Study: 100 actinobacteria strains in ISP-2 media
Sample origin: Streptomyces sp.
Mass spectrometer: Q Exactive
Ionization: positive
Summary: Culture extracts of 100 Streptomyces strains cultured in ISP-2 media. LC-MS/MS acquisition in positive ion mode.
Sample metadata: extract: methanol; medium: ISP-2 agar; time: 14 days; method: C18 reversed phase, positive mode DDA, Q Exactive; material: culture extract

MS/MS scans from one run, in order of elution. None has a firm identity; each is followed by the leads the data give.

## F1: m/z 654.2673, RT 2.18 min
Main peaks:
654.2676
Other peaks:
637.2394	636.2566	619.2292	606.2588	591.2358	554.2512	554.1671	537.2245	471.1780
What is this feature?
Tentative formulas, best first: C33H40N3O11+ (score 0.21, explains 100%). Precursor loses NH3 to 637.2394, H2O to 636.2566, H2O + NH3 to 619.2292.

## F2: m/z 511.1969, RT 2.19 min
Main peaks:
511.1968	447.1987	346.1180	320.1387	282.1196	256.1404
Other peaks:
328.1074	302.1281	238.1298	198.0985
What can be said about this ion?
Not annotated.

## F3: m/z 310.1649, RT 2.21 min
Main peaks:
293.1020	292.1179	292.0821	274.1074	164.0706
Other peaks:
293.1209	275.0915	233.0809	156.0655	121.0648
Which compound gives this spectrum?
The ion is C16H24NO5+. This scan alone may not settle the call. Much of the strong signal is not assigned to this ion.

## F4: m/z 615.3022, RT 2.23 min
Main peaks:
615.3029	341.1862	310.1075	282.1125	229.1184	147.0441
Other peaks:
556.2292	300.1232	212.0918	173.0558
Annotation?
Tentative composition C31H43N4O9+.
Peak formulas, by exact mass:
615.3029 C31H43N4O9+ precursor
556.2292 C28H34N3O9+
341.1862 C20H25N2O3+
310.1075 C18H16NO4+
300.1232 C17H18NO4+
282.1125 C17H16NO3+
229.1184 C10H17N2O4+
212.0918 C10H14NO4+
173.0558 C6H9N2O4+
147.0441 C9H7O2+

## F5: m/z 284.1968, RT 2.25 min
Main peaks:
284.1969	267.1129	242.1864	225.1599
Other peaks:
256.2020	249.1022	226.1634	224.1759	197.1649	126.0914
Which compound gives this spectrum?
C14H26N3O3+; most likely C14H25N3O3 as [M+H]+. No structure assigned.
Ranked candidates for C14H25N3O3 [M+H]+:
0.13 CC(=O)NCCCCC1NC(=O)C(CC(C)C)NC1=O (in silico)
0.87 something else
Peak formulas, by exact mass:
284.1969 C14H26N3O3+ precursor
256.2020 C13H26N3O2+
242.1864 C12H24N3O2+
225.1599 C12H21N2O2+
224.1759 C12H22N3O+
197.1649 C11H21N2O+
126.0914 C7H12NO+

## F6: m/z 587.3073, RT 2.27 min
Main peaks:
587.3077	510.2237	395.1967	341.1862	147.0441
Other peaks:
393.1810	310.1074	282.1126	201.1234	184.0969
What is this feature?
The ion is C30H43N4O8+.
Ranked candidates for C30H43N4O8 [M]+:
0.30 Tyrobetaine, CC(NC(=O)C(NC(=O)C(Cc1ccc(O)cc1)NC(=O)C(Cc1ccc(O)cc1)[N+](C)(C)C)C(O)C(C)C)C(=O)O
0.70 something else
Peak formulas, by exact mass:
587.3077 C30H43N4O8+ precursor
510.2237 C27H32N3O7+
395.1967 C23H27N2O4+
393.1810 C23H25N2O4+
341.1862 C20H25N2O3+
310.1074 C18H16NO4+
282.1126 C17H16NO3+
201.1234 C9H17N2O3+
184.0969 C9H14NO3+
147.0441 C9H7O2+

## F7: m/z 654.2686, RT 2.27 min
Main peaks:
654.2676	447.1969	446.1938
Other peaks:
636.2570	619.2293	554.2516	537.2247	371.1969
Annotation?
Tentative formulas, best first: C36H41NNaO9+ (score 0.11, explains 94%).

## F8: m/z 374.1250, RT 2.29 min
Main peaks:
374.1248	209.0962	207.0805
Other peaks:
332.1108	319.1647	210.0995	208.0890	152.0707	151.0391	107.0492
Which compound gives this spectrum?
Tentative composition C20H16N5O3+. Another ion of the same compound would help confirm this.
Peak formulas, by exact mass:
374.1248 C20H16N5O3+ precursor
209.0962 C15H13O+
208.0890 C15H12O+•
207.0805 C15H11O+
152.0707 C8H10NO2+
151.0391 C8H7O3+
107.0492 C7H7O+

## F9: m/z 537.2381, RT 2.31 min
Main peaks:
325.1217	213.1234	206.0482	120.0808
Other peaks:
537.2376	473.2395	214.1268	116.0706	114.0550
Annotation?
Tentative formulas, best first: C25H37N4O7S+ (score 0.08, explains 100%). Low-mass fragments fit 120.0808 C8H10N+, 116.0706 C5H10NO2+, 114.0550 C5H8NO2+.

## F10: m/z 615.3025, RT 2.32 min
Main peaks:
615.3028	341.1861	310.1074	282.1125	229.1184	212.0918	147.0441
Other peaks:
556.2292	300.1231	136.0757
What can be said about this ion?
Tentative composition C31H43N4O9+.
Peak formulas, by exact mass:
615.3028 C31H43N4O9+ precursor
556.2292 C28H34N3O9+
341.1861 C20H25N2O3+
310.1074 C18H16NO4+
300.1231 C17H18NO4+
282.1125 C17H16NO3+
229.1184 C10H17N2O4+
212.0918 C10H14NO4+
147.0441 C9H7O2+
136.0757 C8H10NO+

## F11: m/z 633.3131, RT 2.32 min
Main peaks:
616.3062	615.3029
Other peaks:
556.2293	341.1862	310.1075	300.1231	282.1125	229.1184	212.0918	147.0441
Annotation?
Tentative composition C31H45N4O10+.
Peak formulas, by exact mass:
615.3029 C31H43N4O9+
556.2293 C28H34N3O9+
341.1862 C20H25N2O3+
310.1075 C18H16NO4+
300.1231 C17H18NO4+
282.1125 C17H16NO3+
229.1184 C10H17N2O4+
212.0918 C10H14NO4+
147.0441 C9H7O2+

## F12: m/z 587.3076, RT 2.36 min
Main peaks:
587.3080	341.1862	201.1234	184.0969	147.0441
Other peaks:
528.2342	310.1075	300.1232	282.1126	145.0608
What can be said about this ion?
The ion is C30H43N4O8+.
Ranked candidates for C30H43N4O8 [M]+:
0.30 Tyrobetaine, CC(NC(=O)C(NC(=O)C(Cc1ccc(O)cc1)NC(=O)C(Cc1ccc(O)cc1)[N+](C)(C)C)C(O)C(C)C)C(=O)O
0.70 something else
Peak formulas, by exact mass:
587.3080 C30H43N4O8+ precursor
528.2342 C27H34N3O8+
341.1862 C20H25N2O3+
310.1075 C18H16NO4+
300.1232 C17H18NO4+
282.1126 C17H16NO3+
201.1234 C9H17N2O3+
184.0969 C9H14NO3+
147.0441 C9H7O2+
145.0608 C5H9N2O3+

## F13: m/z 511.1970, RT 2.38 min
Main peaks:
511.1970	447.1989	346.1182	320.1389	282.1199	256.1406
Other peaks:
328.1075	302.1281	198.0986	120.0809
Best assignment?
Low-mass fragments fit 120.0809 C8H10N+.

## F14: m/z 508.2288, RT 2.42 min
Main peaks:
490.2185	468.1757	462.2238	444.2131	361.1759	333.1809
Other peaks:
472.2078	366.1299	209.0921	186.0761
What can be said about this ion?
C24H34N3O9+; most likely C24H33N3O9 as [M+H]+. No structure assigned.
Peak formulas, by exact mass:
490.2185 C24H32N3O8+
472.2078 C24H30N3O7+
462.2238 C23H32N3O7+
444.2131 C23H30N3O6+
366.1299 C16H20N3O7+
361.1759 C19H25N2O5+
333.1809 C18H25N2O4+
209.0921 C10H13N2O3+
186.0761 C8H12NO4+

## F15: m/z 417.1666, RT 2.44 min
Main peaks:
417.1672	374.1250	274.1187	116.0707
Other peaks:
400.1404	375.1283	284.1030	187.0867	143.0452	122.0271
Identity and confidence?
Tentative formulas, best first: C21H25N2O7+ (score 0.70, explains 80%). Under C21H25N2O7+: assigned ions: 400.1404 C21H22NO7+, 374.1250 C19H20NO7+, 187.0867 C11H11N2O+, 143.0452 C5H7N2O3+, 116.0707 C5H10NO2+. Precursor loses NH3 to 400.1404.

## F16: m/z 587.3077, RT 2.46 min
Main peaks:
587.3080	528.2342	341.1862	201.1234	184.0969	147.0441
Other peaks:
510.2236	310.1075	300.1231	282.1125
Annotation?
The ion is C30H43N4O8+.
Ranked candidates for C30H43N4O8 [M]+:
0.30 Tyrobetaine, CC(NC(=O)C(NC(=O)C(Cc1ccc(O)cc1)NC(=O)C(Cc1ccc(O)cc1)[N+](C)(C)C)C(O)C(C)C)C(=O)O
0.70 something else
Peak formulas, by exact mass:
587.3080 C30H43N4O8+ precursor
528.2342 C27H34N3O8+
510.2236 C27H32N3O7+
341.1862 C20H25N2O3+
310.1075 C18H16NO4+
300.1231 C17H18NO4+
282.1125 C17H16NO3+
201.1234 C9H17N2O3+
184.0969 C9H14NO3+
147.0441 C9H7O2+

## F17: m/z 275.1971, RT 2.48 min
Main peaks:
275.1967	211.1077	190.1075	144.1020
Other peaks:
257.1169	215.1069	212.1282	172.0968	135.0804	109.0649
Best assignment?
Low-mass fragments fit 144.1020 C7H14NO2+, 109.0649 C7H9O+.

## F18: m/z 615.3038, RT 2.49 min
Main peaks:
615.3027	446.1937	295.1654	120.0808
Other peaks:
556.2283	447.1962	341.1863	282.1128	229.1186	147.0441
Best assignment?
Tentative composition C31H43N4O9+. This scan alone may not settle the call.
Peak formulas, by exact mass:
615.3027 C31H43N4O9+ precursor
556.2283 C28H34N3O9+
341.1863 C20H25N2O3+
295.1654 C15H23N2O4+
282.1128 C17H16NO3+
229.1186 C10H17N2O4+
147.0441 C9H7O2+
120.0808 C8H10N+

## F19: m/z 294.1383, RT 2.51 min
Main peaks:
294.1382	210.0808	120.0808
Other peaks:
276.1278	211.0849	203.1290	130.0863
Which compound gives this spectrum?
C13H20N5OS+; most likely C13H19N5OS as [M+H]+. No structure assigned.
Peak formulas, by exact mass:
294.1382 C13H20N5OS+ precursor
276.1278 C13H18N5S+
210.0808 C8H12N5S+
203.1290 C11H15N4+
120.0808 C8H10N+

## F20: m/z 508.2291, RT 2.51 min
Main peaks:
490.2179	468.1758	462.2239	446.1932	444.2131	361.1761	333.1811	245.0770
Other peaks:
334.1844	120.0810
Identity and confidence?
C24H34N3O9+; most likely C24H33N3O9 as [M+H]+. No structure assigned.
Peak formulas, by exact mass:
490.2179 C24H32N3O8+
462.2239 C23H32N3O7+
446.1932 C22H28N3O7+
444.2131 C23H30N3O6+
361.1761 C19H25N2O5+
333.1811 C18H25N2O4+
245.0770 C9H13N2O6+
120.0810 C8H10N+

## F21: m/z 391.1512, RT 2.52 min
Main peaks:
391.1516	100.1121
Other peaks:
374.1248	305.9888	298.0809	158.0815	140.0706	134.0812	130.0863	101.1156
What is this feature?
Tentative formulas, best first: C19H23N2O7+ (score 0.54, explains 83%). Under C19H23N2O7+: main product ions: 374.1248 C19H20NO7+, 158.0815 C7H12NO3+, 140.0706 C7H10NO2+, 134.0812 C5H12NO3+, 130.0863 C6H12NO2+, 100.1121 C6H14N+. Precursor loses NH3 to 374.1248.

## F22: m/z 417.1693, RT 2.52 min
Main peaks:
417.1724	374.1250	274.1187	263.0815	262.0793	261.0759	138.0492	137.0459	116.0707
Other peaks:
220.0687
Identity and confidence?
Low-mass fragments fit 116.0707 C5H10NO2+.

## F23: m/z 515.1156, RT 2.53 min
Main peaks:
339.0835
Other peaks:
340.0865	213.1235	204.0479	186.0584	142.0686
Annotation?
Tentative formulas, best first: C21H27N2O9S2+ (score 0.16, explains 94%). Precursor loses C6H8O6 to 339.0835.

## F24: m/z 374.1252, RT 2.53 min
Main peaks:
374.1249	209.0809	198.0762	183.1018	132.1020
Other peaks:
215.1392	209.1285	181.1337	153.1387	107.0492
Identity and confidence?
Low-mass fragments fit 153.1387 C9H17N2+, 132.1020 C6H14NO2+, 107.0492 C7H7O+.

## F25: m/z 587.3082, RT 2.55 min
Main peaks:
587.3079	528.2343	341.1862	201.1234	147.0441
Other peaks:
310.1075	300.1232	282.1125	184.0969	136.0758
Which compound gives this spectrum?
The ion is C30H43N4O8+.
Ranked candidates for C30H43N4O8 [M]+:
0.30 Tyrobetaine, CC(NC(=O)C(NC(=O)C(Cc1ccc(O)cc1)NC(=O)C(Cc1ccc(O)cc1)[N+](C)(C)C)C(O)C(C)C)C(=O)O
0.70 something else
Peak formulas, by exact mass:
587.3079 C30H43N4O8+ precursor
528.2343 C27H34N3O8+
341.1862 C20H25N2O3+
310.1075 C18H16NO4+
300.1232 C17H18NO4+
282.1125 C17H16NO3+
201.1234 C9H17N2O3+
184.0969 C9H14NO3+
147.0441 C9H7O2+
136.0758 C8H10NO+

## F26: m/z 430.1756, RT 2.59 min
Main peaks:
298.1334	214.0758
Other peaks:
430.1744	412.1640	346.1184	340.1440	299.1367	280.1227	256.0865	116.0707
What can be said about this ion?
Precursor loses C5H8O4 to 298.1334. Low-mass fragments fit 116.0707 C5H10NO2+.

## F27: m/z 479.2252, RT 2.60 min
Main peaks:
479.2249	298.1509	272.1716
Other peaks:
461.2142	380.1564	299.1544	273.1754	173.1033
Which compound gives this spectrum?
C24H32N4NaO5+; most likely C24H32N4O5 as [M+Na]+. No structure assigned. Another ion of the same compound would help confirm this.

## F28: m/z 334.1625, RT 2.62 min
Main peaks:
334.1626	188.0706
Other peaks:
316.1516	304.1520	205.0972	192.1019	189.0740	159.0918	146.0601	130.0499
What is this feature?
The ion is C16H25NNaO5+. Another ion of the same compound would help confirm this.

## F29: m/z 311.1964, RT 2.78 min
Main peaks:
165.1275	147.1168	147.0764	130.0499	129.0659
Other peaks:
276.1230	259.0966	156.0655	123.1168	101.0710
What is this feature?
C16H27N2O4+; most likely C16H26N2O4 as [M+H]+. No structure assigned. Class: Carboxylic acids and derivatives.
Peak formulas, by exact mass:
165.1275 C11H17O+
156.0655 C7H10NO3+
147.1168 C11H15+
147.0764 C5H11N2O3+
130.0499 C5H8NO3+
129.0659 C5H9N2O2+
123.1168 C9H15+
101.0710 C4H9N2O+

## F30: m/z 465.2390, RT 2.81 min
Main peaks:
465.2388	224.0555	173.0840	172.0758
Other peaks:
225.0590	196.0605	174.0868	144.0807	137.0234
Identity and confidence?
Tentative composition C27H33N2O5+.
Peak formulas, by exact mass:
465.2388 C27H33N2O5+ precursor
224.0555 C10H10NO5+
196.0605 C9H10NO4+
173.0840 C11H11NO+•
172.0758 C11H10NO+
137.0234 C7H5O3+

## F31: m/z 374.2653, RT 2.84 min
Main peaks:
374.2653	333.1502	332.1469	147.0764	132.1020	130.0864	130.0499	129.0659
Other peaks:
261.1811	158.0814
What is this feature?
Tentative composition C18H36N3O5+.
Peak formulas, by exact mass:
374.2653 C18H36N3O5+ precursor
261.1811 C12H25N2O4+
158.0814 C7H12NO3+
147.0764 C5H11N2O3+
132.1020 C6H14NO2+
130.0864 C6H12NO2+
130.0499 C5H8NO3+
129.0659 C5H9N2O2+

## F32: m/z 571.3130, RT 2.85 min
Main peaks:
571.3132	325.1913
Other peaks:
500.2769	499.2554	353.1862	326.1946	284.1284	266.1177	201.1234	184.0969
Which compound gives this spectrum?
No annotation.

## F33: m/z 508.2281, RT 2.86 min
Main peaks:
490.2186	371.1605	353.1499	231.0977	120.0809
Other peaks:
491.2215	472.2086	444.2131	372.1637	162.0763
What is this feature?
C24H34N3O9+; most likely C24H33N3O9 as [M+H]+. No structure assigned.
Peak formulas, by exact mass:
490.2186 C24H32N3O8+
472.2086 C24H30N3O7+
444.2131 C23H30N3O6+
371.1605 C20H23N2O5+
231.0977 C9H15N2O5+
162.0763 C6H12NO4+
120.0809 C8H10N+

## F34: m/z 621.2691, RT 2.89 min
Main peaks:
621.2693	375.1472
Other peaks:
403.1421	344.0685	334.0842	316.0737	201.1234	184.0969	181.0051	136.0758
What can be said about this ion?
Low-mass fragments fit 136.0758 C8H10NO+.
